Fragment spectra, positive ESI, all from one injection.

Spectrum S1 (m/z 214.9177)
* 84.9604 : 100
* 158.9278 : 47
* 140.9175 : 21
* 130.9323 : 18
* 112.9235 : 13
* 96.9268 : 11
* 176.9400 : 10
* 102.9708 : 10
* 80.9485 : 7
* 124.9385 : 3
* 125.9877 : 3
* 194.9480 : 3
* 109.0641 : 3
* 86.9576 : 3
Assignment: Reads as inorganic or metal-containing ion. Eluted at 12 s.

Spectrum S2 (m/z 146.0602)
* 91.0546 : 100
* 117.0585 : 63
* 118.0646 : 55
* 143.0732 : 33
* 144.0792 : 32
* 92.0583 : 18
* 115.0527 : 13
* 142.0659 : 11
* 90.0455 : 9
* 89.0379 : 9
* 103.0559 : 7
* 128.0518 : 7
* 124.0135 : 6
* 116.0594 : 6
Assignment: The ion is C9H8NO+. A better scan would help confirm this. Eluted at 64 s.

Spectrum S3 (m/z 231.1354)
* 105.0703 : 100
* 127.0731 : 22
* 139.0723 : 17
* 79.0546 : 11 <C6H7+>
* 103.0553 : 10
* 231.1368 : 10 <precursor>
* 106.0737 : 9
* 84.9603 : 7
* 149.0735 : 4
Assignment: Likely formula C11H14N6 ([M+H]+, ion C11H15N6+). Eluted at 213 s.
Chance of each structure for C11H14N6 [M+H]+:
2-N-[(2-methylphenyl)methyl]-1,3,5-triazine-2,4,6-triamine, Cc1ccccc1CNc1nc(N)nc(N)n1, p=0.50
2-N-[(4-methylphenyl)methyl]-1,3,5-triazine-2,4,6-triamine, Cc1ccc(CNc2nc(N)nc(N)n2)cc1, p=0.04
something else, p=0.46

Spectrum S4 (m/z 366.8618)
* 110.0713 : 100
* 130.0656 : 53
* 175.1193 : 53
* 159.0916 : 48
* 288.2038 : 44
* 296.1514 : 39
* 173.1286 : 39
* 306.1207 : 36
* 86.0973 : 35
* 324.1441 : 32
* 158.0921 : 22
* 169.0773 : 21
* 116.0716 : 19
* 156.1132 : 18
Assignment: Fragments with one fitting formula: 159.0916 C10H11N2+, 156.1132 C7H14N3O+, 130.0656 C9H8N+, 110.0713 C5H8N3+. Eluted at 220 s.

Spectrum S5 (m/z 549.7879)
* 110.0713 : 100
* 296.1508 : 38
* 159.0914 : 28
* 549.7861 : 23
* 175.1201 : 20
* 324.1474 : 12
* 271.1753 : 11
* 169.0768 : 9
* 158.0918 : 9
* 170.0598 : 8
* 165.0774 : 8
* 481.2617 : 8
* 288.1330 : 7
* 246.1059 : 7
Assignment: Fragments with one fitting formula: 169.0768 C11H9N2+, 159.0914 C10H11N2+, 110.0713 C5H8N3+. Eluted at 221 s.

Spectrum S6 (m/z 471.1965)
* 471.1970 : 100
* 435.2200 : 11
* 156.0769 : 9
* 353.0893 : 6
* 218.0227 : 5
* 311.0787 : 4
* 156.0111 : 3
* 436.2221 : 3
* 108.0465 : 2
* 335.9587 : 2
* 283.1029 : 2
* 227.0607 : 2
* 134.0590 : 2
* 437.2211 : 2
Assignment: Mass differences fit HCl to 435.2200. Fragments with one fitting formula: 156.0769 C6H10N3O2+. Eluted at 229 s.

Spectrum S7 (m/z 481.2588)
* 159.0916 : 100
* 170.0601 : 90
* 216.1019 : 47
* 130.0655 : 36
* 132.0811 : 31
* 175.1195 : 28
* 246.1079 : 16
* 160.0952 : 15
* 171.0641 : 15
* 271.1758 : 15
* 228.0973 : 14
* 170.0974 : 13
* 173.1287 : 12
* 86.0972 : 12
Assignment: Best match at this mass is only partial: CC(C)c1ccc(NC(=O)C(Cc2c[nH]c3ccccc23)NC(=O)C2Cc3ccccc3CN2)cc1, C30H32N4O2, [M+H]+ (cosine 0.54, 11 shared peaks). Fragments with one fitting formula: 173.1287 C8H17N2O2+, 159.0916 C10H11N2+, 132.0811 C9H10N+, 130.0655 C9H8N+. Eluted at 231 s.

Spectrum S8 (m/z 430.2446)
* 216.1234 : 100 <C10H18NO4+>
* 159.0656 : 46 <C7H11O4+ (*CCOC(=O)CCC(=O)OC)>
* 123.1183 : 12
* 430.2444 : 11 <precursor>
* 115.0393 : 9 <C5H7O3+ (*C(=O)CCC(=O)OC)>
* 217.1269 : 9
* 99.0445 : 8 <C5H7O2+>
* 242.1387 : 7 <C12H20NO4+>
* 102.0960 : 4
* 133.0497 : 3
* 177.0977 : 3
Assignment: Likely COC(=O)CCC(=O)OCCN1C(C)(C)CC(OC(=O)CCC(=O)OC)CC1(C)C (C21H35NO8, [M+H]+). Likely class: Carboxylic acids and derivatives. Eluted at 240 s.
Chance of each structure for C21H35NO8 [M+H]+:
COC(=O)CCC(=O)OCCN1C(C)(C)CC(OC(=O)CCC(=O)OC)CC1(C)C, p=0.78
something else, p=0.22

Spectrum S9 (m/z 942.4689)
* 942.4673 : 100 <precursor>
* 324.1451 : 25
* 296.1518 : 15 <C16H18N5O+>
* 811.3752 : 9
* 698.2892 : 8 <C31H40N9O10+>
* 435.1768 : 8
* 453.1830 : 7
* 611.2599 : 7 <C32H39N2O10+>
* 793.3638 : 7 <C37H49N10O10+>
* 110.0718 : 6 <C5H8N3+>
* 593.2429 : 6
* 540.2177 : 6 <C20H30N9O9+>
* 680.2867 : 4
* 924.4521 : 4
Assignment: [M+H]+ of C43H63N11O13; probably CC(C)CC(NC(=O)C(CC(C)C)NC(=O)C(CO)NC(=O)C(C)NC(=O)C(CO)NC(=O)C(CCC(=O)O)NC(=O)C(Cc1c[nH]c2ccccc12)NC(=O)C(N)Cc1cnc[nH]1)C(=O)O or a near isomer. Likely class: Polypeptides. Eluted at 241 s.
Chance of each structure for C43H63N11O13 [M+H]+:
CC(C)CC(NC(=O)C(CC(C)C)NC(=O)C(CO)NC(=O)C(C)NC(=O)C(CO)NC(=O)C(CCC(=O)O)NC(=O)C(Cc1c[nH]c2ccccc12)NC(=O)C(N)Cc1cnc[nH]1)C(=O)O, p=0.73
something else, p=0.27

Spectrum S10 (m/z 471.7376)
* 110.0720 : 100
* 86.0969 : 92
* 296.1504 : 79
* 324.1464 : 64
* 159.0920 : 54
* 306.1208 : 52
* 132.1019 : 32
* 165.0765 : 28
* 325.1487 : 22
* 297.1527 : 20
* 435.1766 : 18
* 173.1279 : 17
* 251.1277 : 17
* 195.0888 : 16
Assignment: Fragments with one fitting formula: 159.0920 C10H11N2+, 132.1019 C6H14NO2+, 86.0969 C5H12N+. Eluted at 242 s.

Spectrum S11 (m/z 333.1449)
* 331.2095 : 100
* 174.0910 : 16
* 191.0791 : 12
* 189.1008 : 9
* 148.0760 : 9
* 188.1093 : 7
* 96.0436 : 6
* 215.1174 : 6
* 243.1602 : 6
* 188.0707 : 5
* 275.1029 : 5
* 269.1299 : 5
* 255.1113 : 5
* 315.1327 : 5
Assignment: Likely calcium adduct ion: CaC11H25N4O5+. Eluted at 260 s.

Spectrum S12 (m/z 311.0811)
* 156.0768 : 100 <C6H10N3O2+ (*Nc1cc(OC)nc(OC)n1)>
* 108.0446 : 37 <C6H6NO+>
* 156.0114 : 35 <C6H6NO2S+ (*S(=O)(=O)c1ccc(N)cc1)>
* 92.0499 : 21 <C6H6N+ (*c1ccc(N)cc1)>
* 311.0804 : 15 <precursor>
* 154.0614 : 10 <C6H8N3O2+ (*Nc1cc(OC)nc(OC)n1)>
* 245.1030 : 9 <C12H13N4O2+ loss of H2O2S>
* 173.0590 : 9
* 218.0230 : 8 <C6H8N3O4S+ (*S(=O)(=O)Nc1cc(OC)nc(OC)n1)>
* 157.0798 : 7
* 155.0683 : 7
* 141.0530 : 4
* 230.0799 : 4
* 127.0503 : 3
Assignment: Likely Sulfadimethoxine, COc1cc(NS(=O)(=O)c2ccc(N)cc2)nc(OC)n1 (C12H14N4O4S, [M+H]+). Likely class: Benzene and substituted derivatives. Eluted at 269 s.
Chance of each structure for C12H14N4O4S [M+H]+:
Sulfadimethoxine, COc1cc(NS(=O)(=O)c2ccc(N)cc2)nc(OC)n1, p=0.79
sulphamoprine, COc1cc(OC)nc(NS(=O)(=O)c2ccc(N)cc2)n1, p=0.09
Sulfadoxine, COc1ncnc(NS(=O)(=O)c2ccc(N)cc2)c1OC, p=0.05
something else, p=0.07

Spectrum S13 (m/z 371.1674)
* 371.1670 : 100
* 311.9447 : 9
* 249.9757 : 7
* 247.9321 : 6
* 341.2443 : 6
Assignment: Ion formula probably C16H28NaO8+. A better scan would help confirm this. Eluted at 274 s.

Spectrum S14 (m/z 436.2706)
* 436.2691 : 100 <precursor>
* 290.2116 : 29 <C18H28NO2+>
* 274.2188 : 16
* 308.2203 : 15
* 418.2528 : 7
* 291.2148 : 6
* 309.2254 : 4
* 228.9157 : 3
* 330.2439 : 3 <C21H32NO2+>
Assignment: Likely formula C24H37NO6 ([M+H]+, ion C24H38NO6+). A better scan would help confirm this. Eluted at 294 s.

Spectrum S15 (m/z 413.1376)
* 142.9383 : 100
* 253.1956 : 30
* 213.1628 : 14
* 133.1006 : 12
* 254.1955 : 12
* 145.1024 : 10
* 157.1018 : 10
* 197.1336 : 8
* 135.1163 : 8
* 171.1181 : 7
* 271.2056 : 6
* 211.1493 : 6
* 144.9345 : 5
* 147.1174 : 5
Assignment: Fragments with one fitting formula: 157.1018 C12H13+, 147.1174 C11H15+. Eluted at 303 s.

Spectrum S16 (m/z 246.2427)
* 246.2430 : 100 <precursor>
* 228.2319 : 21 <C14H30NO+ loss of H2O>
* 106.0858 : 8
* 88.0768 : 7
* 70.0649 : 4
* 202.2154 : 3
* 244.2094 : 2
* 229.2365 : 2
* 124.0877 : 2
* 84.9600 : 1
* 184.2052 : 1 <C12H26N+ loss of C2H6O2>
* 102.0893 : 1
* 176.0526 : 1
Assignment: The ion is C14H32NO2+. A better scan would help confirm this. Eluted at 305 s.

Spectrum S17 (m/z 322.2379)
* 322.2381 : 100 <precursor>
* 290.2118 : 55 <C18H28NO2+ loss of CH4O>
* 291.2137 : 11
* 262.2181 : 10
* 179.1303 : 8 <C11H17NO+•>
* 136.0754 : 6 <C8H10NO+>
* 122.0608 : 5 <C7H8NO+>
* 123.0664 : 3
* 192.1395 : 3 <C12H18NO+>
* 263.2210 : 2
* 178.1208 : 2
* 180.1348 : 2
* 137.0829 : 2
* 292.2224 : 2
Assignment: [M+H]+ of C19H31NO3; a weak lead is methyl 12-(5-hydroxy-6-methyl-2-pyridinyl)dodecanoate, COC(=O)CCCCCCCCCCCc1ccc(O)c(C)n1 or something close to it. Eluted at 319 s.
Chance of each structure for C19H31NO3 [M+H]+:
methyl 12-(5-hydroxy-6-methyl-2-pyridinyl)dodecanoate, COC(=O)CCCCCCCCCCCc1ccc(O)c(C)n1, p=0.27
something else, p=0.73

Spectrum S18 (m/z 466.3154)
* 412.2854 : 100 <C26H38NO3+ loss of 3 H2O>
* 337.2519 : 79
* 319.2405 : 42
* 213.1637 : 30 <C16H21+>
* 466.3151 : 30 <precursor>
* 302.2488 : 20 <C20H32NO+>
* 158.0822 : 19 <C7H12NO3+>
* 209.1336 : 18 <C16H17+>
* 338.2563 : 18
* 199.1485 : 18 <C15H19+>
* 227.1436 : 18 <C16H19O+>
* 211.1489 : 16 <C16H19+>
* 159.1173 : 16 <C12H15+>
* 223.1496 : 16
Assignment: [M+H]+ of C26H43NO6; best candidate, uncertain: glycocholic acid, CC(CCC(=O)NCC(=O)O)C1CCC2C3C(O)CC4CC(O)CCC4(C)C3CC(O)C12C. Likely class: Steroids and steroid derivatives. Eluted at 320 s.
Chance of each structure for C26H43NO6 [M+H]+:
glycocholic acid, CC(CCC(=O)NCC(=O)O)C1CCC2C3C(O)CC4CC(O)CCC4(C)C3CC(O)C12C, p=0.52
CC(CCC(=O)NCC(=O)O)C1CCC2C3(O)CCC4CC(O)CCC4(C)C3CC(O)C12C, p=0.13
CC(CCC(=O)NCC(=O)O)C1CCC2C3CC(O)C4CC(O)CCC4(C)C3CC(O)C12C, p=0.03
something else, p=0.32

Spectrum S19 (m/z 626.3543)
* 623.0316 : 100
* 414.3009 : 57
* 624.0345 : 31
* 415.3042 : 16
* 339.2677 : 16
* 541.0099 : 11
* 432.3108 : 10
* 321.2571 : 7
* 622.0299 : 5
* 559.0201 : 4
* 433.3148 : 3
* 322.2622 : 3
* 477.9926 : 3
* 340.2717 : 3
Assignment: Likely formula C32H51NO11 ([M+H]+, ion C32H52NO11+). Some main peaks are unassigned, so the spectrum may be mixed. Eluted at 323 s.

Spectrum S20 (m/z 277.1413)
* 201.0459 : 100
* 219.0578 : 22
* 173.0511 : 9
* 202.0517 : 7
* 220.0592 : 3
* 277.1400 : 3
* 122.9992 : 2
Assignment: The ion is C14H22NaO4+. This ion alone may not settle the call. Some main peaks are unassigned, so the spectrum may be mixed. Eluted at 334 s.

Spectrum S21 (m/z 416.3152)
* 323.2732 : 100 <C24H35+ loss of C2H7NO3>
* 341.2827 : 79
* 213.1656 : 52
* 161.1316 : 46
* 215.1796 : 42 <C16H23+>
* 147.1168 : 38 <C11H15+>
* 187.1471 : 36
* 159.1164 : 34 <C12H15+>
* 133.1024 : 34
* 227.1802 : 33 <C17H23+>
* 229.1958 : 32 <C17H25+>
* 135.1173 : 29 <C10H15+>
* 107.0869 : 27
* 149.1324 : 27 <C11H17+>
Assignment: [M+H-H2O]+ of C26H43NO4; probably Glycolithocholic acid, CC(CCC(=O)NCC(=O)O)C1CCC2C3CCC4CC(O)CCC4(C)C3CCC12C or a near isomer. Eluted at 340 s.
Chance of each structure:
Glycolithocholic acid, CC(CCC(=O)NCC(=O)O)C1CCC2C3CCC4CC(O)CCC4(C)C3CCC12C as [M+H-H2O]+, p=0.31
CC(CCC(=O)NCC(=O)O)C1CCC2C3CCC4CC=CCC4(C)C3CCC12C as [M+H]+ (in silico), p=0.03
something else, p=0.66

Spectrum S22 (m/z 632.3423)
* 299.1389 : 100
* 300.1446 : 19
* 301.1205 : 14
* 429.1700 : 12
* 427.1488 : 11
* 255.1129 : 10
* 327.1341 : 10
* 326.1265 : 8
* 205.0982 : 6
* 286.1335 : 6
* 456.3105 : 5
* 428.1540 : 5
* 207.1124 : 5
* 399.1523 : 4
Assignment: The ion is C32H51NNaO10+. A better scan would help confirm this. Eluted at 347 s.

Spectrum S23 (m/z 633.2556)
* 299.1396 : 100 <C17H19N2O3+>
* 633.2554 : 49 <precursor>
* 300.1431 : 16
* 429.1666 : 14 <C22H25N2O7+>
* 427.1500 : 13 <C22H23N2O7+>
* 327.1351 : 13 <C18H19N2O4+>
* 301.1189 : 11 <C16H17N2O4+>
* 255.1140 : 9 <C15H15N2O2+>
* 205.0978 : 8 <C11H13N2O2+>
* 286.1311 : 7
* 399.1561 : 5 <C21H23N2O6+>
* 317.1131 : 5 <C16H17N2O5+>
* 299.1040 : 4
* 428.1552 : 4
Assignment: Ion formula probably C33H37N4O9+. Eluted at 347 s.

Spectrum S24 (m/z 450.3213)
* 414.3015 : 100 <C26H40NO3+ loss of 2 H2O>
* 339.2684 : 61 <C24H35O+>
* 415.3045 : 48
* 201.1649 : 42 <C15H21+>
* 321.2574 : 39 <C24H33+>
* 158.0819 : 28 <C7H12NO3+ (*C(C)CCC(=O)NCC(=O)O)>
* 161.1312 : 28
* 340.2719 : 27
* 215.1797 : 25 <C16H23+>
* 175.1481 : 19 <C13H19+>
* 189.1643 : 17 <C14H21+>
* 177.1277 : 17 <C12H17O+>
* 107.0863 : 16 <C8H11+>
* 149.1317 : 16 <C11H17+>
Assignment: Likely Glycoursodeoxycholic acid, CC(CCC(=O)NCC(=O)O)C1CCC2C3C(O)CC4CC(O)CCC4(C)C3CCC12C (C26H43NO5, [M+H]+). Likely class: Steroids and steroid derivatives. Eluted at 350 s.
Chance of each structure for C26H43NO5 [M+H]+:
Glycoursodeoxycholic acid, CC(CCC(=O)NCC(=O)O)C1CCC2C3C(O)CC4CC(O)CCC4(C)C3CCC12C, p=0.83
glycodeoxycholic acid, CC(CCC(=O)NCC(=O)O)C1CCC2C3CCC4CC(O)CCC4(C)C3CC(O)C12C, p=0.03
something else, p=0.14

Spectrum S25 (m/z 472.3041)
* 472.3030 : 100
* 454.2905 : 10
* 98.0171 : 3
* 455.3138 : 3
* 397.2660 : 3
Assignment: The ion is C26H43NNaO5+. Eluted at 351 s.

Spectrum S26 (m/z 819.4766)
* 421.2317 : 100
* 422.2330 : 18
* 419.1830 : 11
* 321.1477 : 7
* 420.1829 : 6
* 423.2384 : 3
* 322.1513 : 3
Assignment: Ion formula probably C36H78NaO14P2+. Eluted at 441 s.

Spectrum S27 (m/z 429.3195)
* 429.3195 : 100 <precursor>
* 311.2939 : 12 <C20H39O2+>
* 371.1856 : 4
* 355.2139 : 3
Assignment: Ion formula probably C24H45O6+. A better scan would help confirm this. Eluted at 468 s.

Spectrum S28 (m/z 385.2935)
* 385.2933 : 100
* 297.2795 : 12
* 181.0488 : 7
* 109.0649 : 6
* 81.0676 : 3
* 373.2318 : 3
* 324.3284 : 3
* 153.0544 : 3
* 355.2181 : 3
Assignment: Fragments with one fitting formula: 153.0544 C8H9O3+, 109.0649 C7H9O+. Eluted at 475 s.

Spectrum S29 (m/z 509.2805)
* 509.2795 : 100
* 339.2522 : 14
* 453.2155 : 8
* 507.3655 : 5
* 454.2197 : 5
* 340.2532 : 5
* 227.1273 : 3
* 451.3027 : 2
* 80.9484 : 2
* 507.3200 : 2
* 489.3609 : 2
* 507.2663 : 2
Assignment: Ion formula probably C29H43NaO4P+. This ion alone may not settle the call. Eluted at 495 s.

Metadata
Sample origin: Homo sapiens
Instrument: maXis
Preparation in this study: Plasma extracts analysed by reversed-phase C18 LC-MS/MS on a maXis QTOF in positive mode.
Material: blood plasma
Method: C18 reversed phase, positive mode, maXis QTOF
Project: ONR - Human-Plasma - QTOF
Keywords: human, plasma
